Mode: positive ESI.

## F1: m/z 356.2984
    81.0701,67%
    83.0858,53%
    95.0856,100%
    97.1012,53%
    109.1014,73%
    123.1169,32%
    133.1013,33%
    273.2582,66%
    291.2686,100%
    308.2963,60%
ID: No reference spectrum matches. Candidate ion formulas, none certain: C21H42NOS+ (86% of fragment height). If right, neutral C21H41NOS, [M+H]+. If C21H42NOS+: fragment formulas: 291.2686 C20H35O+, 273.2582 C20H33+, 109.1014 C8H13+, 95.0856 C7H11+, 83.0858 C6H11+, 81.0701 C6H9+. Mass differences fit CH4S to 308.2963. RT = 687 s

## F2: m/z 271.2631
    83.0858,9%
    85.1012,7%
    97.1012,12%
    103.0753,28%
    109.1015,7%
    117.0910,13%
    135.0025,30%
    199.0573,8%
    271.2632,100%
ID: Assigned ions: 117.0910 C6H13O2+, 103.0753 C5H11O2+, 97.1012 C7H13+. The ion is C17H35O2+. (p = 1.00). RT = 733 s

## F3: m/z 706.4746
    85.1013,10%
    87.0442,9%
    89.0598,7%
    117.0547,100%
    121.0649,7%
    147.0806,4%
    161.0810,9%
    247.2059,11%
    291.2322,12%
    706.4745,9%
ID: Fragment formulas: 291.2322 C19H31O2+, 247.2059 C17H27O+, 161.0810 C7H13O4+, 117.0547 C5H9O3+, 87.0442 C4H7O2+, 85.1013 C6H13+. Tentatively CCCCCCCCCc1ccc(OCCOCCOCCOCCOCCOCCOCCOCCOCCOCC(=O)OC)cc1 (C36H64O12, [M+NH4]+). (p = 0.63). RT = 652 s.
Structure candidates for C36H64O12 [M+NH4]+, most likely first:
  CCCCCCCCCc1ccc(OCCOCCOCCOCCOCCOCCOCCOCCOCCOCC(=O)OC)cc1 63%
  CCCCCCCCCc1ccc(OCCOCCOCCOCCOCCOCCOCCOCCOCCOCCC(=O)O)cc1 6%
  not listed 31%

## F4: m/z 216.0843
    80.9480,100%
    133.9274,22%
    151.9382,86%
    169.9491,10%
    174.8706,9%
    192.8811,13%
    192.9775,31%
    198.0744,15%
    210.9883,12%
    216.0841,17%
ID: The ion is C7H15NNaO5+. Another ion of the same compound would help confirm this. Much of the strong signal is not assigned to this ion. RT = 37 s

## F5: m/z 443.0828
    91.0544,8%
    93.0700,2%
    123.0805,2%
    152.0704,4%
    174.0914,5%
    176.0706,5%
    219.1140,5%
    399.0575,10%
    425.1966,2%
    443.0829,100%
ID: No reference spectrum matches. No formula scored well. Small ions: 152.0704 C8H10NO2+, 93.0700 C7H9+, 91.0544 C7H7+. Possible markers: 91.0544 (benzyl or tropylium). RT = 438 s

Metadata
Source given for the study: environmental samples
Acquired on: Q Exactive
Extract: solid phase extraction (PPL), methanol
Material: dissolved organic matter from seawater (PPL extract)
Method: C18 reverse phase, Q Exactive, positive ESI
Title: Lab ETNP 2017 and 2018
Keywords: DOM, marine metabolomes
